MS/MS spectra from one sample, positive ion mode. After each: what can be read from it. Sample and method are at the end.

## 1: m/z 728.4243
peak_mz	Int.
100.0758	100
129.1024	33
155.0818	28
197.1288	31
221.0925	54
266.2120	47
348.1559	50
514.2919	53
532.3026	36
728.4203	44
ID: Likely formula C38H57N5O9 ([M+H]+, ion C38H58N5O9+). Confidence 0.79. Observed at 456 s.
Ranked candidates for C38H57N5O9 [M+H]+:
- CCCCCCCCC=CC(=O)N(O)CCCCC(NC(=O)C1(C)COC(c2ccccc2O)=N1)C(=O)OC(C)CC(=O)NC1CCCCNC1=O (in silico) (7%)
- CCCCCCCCC=CC(=O)N(O)CCCCC(NC(=O)C1N=C(c2ccccc2O)OC1C)C(=O)OC(C)CC(=O)NC1CCCCNC1=O (in silico) (3%)
- other (90%)
Fragment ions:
- 100.0758 C5H10NO+
- 129.1024 C6H13N2O+
- 155.0818 C7H11N2O2+
- 197.1288 C10H17N2O2+
- 221.0925 C11H13N2O3+
- 266.2120 C16H28NO2+
- 348.1559 C17H22N3O5+
- 514.2919 C28H40N3O6+
- 532.3026 C28H42N3O7+
- 728.4203 precursor

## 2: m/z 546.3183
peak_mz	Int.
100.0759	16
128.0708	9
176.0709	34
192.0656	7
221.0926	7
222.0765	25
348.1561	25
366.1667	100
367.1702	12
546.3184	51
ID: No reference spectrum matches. Ranked ion formulas (unconfirmed): C29H44N3O7+ (92% of fragment height). Low-mass fragments fit 128.0708 C6H10NO2+, 100.0759 C5H10NO+. Observed at 455 s.

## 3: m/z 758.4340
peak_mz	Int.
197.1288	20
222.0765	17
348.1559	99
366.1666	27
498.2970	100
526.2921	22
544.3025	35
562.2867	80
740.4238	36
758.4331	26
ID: Likely formula C39H59N5O10 ([M+H]+, ion C39H60N5O10+). Class: Carboxylic acids and derivatives. This scan alone may not settle the call. Confidence 0.82. Observed at 455 s.
Ranked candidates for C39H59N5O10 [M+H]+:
- CCCCCCCCCC(OC(=O)C(CCCCN(O)C(=O)CC)NC(=O)c1nc(-c2ccccc2O)oc1C)C(C)C(=O)NC1CCCCN(O)C1=O (in silico) (14%)
- other (86%)
Fragment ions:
- 197.1288 C10H17N2O2+
- 348.1559 C17H22N3O5+
- 366.1666 C17H24N3O6+
- 498.2970 C28H40N3O5+
- 526.2921 C29H40N3O6+
- 544.3025 C29H42N3O7+
- 562.2867 C27H40N5O8+
- 740.4238 C39H58N5O9+ (loss of H2O)
- 758.4331 precursor

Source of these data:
Sample origin: Streptomyces sp.
Acquired on: Q Exactive
Study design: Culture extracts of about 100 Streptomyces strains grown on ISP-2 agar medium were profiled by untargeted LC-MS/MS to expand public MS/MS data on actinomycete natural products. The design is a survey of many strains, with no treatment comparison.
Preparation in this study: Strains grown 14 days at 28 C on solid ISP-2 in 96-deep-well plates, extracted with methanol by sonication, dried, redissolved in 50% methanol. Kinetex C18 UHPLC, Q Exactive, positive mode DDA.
Material: culture extract
Extract: methanol
Time: 14 days
Method: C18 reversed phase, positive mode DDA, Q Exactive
Medium: ISP-2 agar
Study: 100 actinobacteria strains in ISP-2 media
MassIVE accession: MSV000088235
